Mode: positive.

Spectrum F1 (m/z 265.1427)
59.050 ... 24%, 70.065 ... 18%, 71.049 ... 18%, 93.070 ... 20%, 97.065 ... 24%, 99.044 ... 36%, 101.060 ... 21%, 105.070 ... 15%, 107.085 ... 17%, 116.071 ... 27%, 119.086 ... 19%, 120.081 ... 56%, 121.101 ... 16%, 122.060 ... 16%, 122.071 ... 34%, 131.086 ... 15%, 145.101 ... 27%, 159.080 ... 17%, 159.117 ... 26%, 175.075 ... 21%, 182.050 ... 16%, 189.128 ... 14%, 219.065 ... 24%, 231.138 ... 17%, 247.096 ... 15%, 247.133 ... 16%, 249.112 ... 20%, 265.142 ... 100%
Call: Losses from the precursor: H2O to 247.133, C6H10O4 to 119.086. Small ions: 159.117 C12H15+, 145.101 C11H13+, 131.086 C10H11+, 122.071 C6H8N3+, 121.101 C9H13+, 120.081 C8H10N+, 119.086 C9H11+, 116.071 C5H10NO2+, 107.085 C8H11+, 105.070 C8H9+, 101.060 C5H9O2+, 99.044 C5H7O2+, 97.065 C6H9O+, 93.070 C7H9+, 71.049 C4H7O+, 70.065 C4H8N+, 59.050 C3H7O+. Possible markers: 120.081 (phenylalanine immonium), 70.065 (proline immonium). Observed at 2.8 min.

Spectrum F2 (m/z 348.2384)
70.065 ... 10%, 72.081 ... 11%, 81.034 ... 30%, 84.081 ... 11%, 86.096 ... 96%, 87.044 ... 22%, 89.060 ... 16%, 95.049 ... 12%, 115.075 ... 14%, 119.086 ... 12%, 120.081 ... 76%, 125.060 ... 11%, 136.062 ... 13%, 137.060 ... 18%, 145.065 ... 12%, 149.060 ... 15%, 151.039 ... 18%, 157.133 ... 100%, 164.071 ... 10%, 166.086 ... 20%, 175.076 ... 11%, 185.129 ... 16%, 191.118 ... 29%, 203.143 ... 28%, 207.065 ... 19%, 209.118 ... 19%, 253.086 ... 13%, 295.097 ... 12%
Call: Tentative composition C17H34NO6+. Another ion of the same compound would help confirm this. Confidence 0.66. Observed at 2.8 min.
Peak assignments: 203.143 C14H19O+ | 175.076 C11H11O2+ | 166.086 C9H12NO2+ | 164.071 C9H10NO2+ | 151.039 C8H7O3+ | 149.060 C9H9O2+ | 145.065 C10H9O+ | 137.060 C8H9O2+ | 125.060 C7H9O2+ | 120.081 C8H10N+ | 119.086 C9H11+ | 115.075 C6H11O2+ | 95.049 C6H7O+ | 89.060 C4H9O2+ | 87.044 C4H7O2+ | 86.096 C5H12N+ | 84.081 C5H10N+ | 81.034 C5H5O+ | 72.081 C4H10N+ | 70.065 C4H8N+

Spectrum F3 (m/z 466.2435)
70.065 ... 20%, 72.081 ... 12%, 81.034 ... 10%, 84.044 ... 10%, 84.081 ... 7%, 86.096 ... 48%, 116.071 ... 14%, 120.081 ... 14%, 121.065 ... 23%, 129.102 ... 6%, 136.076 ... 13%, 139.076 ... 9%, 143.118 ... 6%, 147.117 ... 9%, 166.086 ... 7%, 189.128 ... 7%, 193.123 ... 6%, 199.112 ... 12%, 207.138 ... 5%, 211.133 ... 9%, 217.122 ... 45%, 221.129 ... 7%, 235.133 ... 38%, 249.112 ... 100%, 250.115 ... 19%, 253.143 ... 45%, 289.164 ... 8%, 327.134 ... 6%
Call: Tentative composition C24H36NO8+. Confidence 0.77. Observed at 2.8 min.
Peak assignments: 289.164 C14H25O6+ | 253.143 C14H21O4+ | 249.112 C14H17O4+ | 235.133 C14H19O3+ | 217.122 C14H17O2+ | 211.133 C12H19O3+ | 207.138 C13H19O2+ | 199.112 C14H15O+ | 193.123 C12H17O2+ | 189.128 C13H17O+ | 166.086 C9H12NO2+ | 147.117 C11H15+ | 139.076 C8H11O2+ | 121.065 C8H9O+ | 81.034 C5H5O+

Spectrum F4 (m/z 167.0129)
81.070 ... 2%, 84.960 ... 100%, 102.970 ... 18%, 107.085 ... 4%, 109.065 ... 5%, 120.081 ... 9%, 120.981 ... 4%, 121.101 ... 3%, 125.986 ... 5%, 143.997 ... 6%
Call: Reads as inorganic or metal-containing ion. Confidence 0.80. Observed at 2.8 min.

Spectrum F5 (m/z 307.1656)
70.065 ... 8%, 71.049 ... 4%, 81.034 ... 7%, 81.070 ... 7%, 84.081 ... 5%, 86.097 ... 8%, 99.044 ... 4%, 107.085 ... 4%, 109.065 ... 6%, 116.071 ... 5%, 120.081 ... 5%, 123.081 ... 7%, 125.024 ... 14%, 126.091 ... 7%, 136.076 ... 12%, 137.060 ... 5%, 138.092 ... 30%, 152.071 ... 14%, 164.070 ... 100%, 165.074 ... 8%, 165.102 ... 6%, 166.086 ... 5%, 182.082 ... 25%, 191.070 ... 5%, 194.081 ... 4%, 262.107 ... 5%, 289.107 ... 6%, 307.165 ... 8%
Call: The ion is C16H23N2O4+. A better scan would help confirm this. Confidence 0.92. Observed at 2.8 min.
Peak assignments: 307.165 precursor | 262.107 C14H16NO4+ (C2H7N lost) | 194.081 C10H12NO3+ | 191.070 C11H11O3+ | 182.082 C9H12NO3+ | 166.086 C9H12NO2+ | 165.102 C9H13N2O+ | 164.070 C9H10NO2+ | 152.071 C8H10NO2+ | 138.092 C8H12NO+ | 137.060 C8H9O2+ | 136.076 C8H10NO+ | 126.091 C7H12NO+ | 125.024 C6H5O3+ | 123.081 C8H11O+ | 120.081 C8H10N+ | 116.071 C5H10NO2+ | 109.065 C7H9O+ | 107.085 C8H11+ | 99.044 C5H7O2+ | 86.097 C5H12N+ | 84.081 C5H10N+ | 81.070 C6H9+ | 81.034 C5H5O+ | 71.049 C4H7O+ | 70.065 C4H8N+

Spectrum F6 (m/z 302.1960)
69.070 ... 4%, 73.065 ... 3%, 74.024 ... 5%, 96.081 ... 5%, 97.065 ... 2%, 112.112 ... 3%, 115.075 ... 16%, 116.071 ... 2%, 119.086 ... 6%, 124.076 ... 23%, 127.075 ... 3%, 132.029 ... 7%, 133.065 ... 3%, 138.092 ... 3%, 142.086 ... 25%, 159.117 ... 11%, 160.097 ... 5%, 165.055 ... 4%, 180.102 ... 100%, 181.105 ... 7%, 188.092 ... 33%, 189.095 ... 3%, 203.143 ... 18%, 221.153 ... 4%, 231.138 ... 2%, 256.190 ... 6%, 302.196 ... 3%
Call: The ion is C15H28NO5+. A better scan would help confirm this. Confidence 0.92. Observed at 2.8 min.
Peak assignments: 302.196 precursor | 256.190 C14H26NO3+ (CH2O2 lost) | 203.143 C14H19O+ (CH9NO4 lost) | 188.092 C8H14NO4+ | 165.055 C9H9O3+ | 160.097 C7H14NO3+ | 159.117 C12H15+ | 142.086 C7H12NO2+ | 132.029 C4H6NO4+ | 124.076 C7H10NO+ | 119.086 C9H11+ | 115.075 C6H11O2+ | 96.081 C6H10N+ | 74.024 C2H4NO2+ | 69.070 C5H9+

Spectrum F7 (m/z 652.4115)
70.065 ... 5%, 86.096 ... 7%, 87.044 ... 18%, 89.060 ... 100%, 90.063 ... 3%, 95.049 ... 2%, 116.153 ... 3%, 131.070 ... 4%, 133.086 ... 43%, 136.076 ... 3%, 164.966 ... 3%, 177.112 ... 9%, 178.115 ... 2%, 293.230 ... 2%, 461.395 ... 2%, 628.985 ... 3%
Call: Likely HO-PEG14-OH, OCCOCCOCCOCCOCCOCCOCCOCCOCCOCCOCCOCCOCCOCCO (C28H58O15, [M+NH4]+). Class: Organooxygen compounds. Confidence 0.84. Observed at 2.9 min.
Candidates for C28H58O15 [M+NH4]+, with the chance of each: HO-PEG14-OH, OCCOCCOCCOCCOCCOCCOCCOCCOCCOCCOCCOCCOCCOCCO (0.84) | none of these (0.16)
Peak assignments: 177.112 C8H17O4+ (piece *CCOCCOCCOCCO) | 133.086 C6H13O3+ (piece *CCOCCOCCO) | 89.060 C4H9O2+ (piece *CCOCCO) | 87.044 C4H7O2+

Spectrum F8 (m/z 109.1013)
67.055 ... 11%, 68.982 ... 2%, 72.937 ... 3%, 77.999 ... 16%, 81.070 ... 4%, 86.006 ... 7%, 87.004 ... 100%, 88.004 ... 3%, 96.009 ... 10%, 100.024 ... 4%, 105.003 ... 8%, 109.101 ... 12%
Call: The ion is C8H13+. A better scan would help confirm this. Some main peaks are unassigned, so the spectrum may be mixed. Observed at 2.9 min.
